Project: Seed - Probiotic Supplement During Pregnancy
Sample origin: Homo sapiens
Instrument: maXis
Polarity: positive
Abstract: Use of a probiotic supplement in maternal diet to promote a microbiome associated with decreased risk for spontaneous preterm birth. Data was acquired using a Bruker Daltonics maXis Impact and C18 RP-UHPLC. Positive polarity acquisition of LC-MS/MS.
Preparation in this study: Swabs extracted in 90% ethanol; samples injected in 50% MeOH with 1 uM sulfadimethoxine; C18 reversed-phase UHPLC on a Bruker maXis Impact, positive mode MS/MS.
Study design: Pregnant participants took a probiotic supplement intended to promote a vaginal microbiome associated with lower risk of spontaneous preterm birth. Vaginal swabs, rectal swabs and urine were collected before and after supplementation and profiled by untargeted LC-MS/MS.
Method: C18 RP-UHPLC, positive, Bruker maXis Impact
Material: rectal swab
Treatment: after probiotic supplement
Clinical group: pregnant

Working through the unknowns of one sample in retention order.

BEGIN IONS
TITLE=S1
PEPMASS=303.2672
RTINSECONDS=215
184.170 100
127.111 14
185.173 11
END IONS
[M]+ of C16H35N2O3; best candidate, uncertain: CCCCCCCC(=O)NCCC[N+](C)(C)CC(O)CO.
Candidates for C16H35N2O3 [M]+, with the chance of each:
  51% CCCCCCCC(=O)NCCC[N+](C)(C)CC(O)CO
  49% not listed

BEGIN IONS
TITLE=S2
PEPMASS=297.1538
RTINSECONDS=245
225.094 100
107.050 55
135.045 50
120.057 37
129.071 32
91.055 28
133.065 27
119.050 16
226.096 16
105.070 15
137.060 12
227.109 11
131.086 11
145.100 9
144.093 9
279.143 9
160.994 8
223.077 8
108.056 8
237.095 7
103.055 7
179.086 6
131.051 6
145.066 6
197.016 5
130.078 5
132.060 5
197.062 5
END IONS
Formula candidates: C16H25O3S+ (score 0.69, explains 92%). Assuming C16H25O3S+: fragments: 225.094 C12H17O2S+, 135.045 C8H7O2+, 133.065 C9H9O+, 129.071 C10H9+, 107.050 C7H7O+, 91.055 C7H7+. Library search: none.

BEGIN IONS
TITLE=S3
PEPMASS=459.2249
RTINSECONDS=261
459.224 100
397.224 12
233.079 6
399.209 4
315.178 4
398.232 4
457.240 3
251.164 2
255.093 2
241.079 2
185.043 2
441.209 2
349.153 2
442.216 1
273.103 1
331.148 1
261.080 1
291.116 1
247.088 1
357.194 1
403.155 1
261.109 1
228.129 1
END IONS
Best ion formula, uncertain: C20H36NaO10+. This scan alone may not settle the call.

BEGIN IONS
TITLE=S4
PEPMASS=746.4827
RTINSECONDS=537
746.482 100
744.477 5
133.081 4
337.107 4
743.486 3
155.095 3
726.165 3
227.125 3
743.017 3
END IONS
Best ion formula, uncertain: C42H69NO8P+. This scan alone may not settle the call.
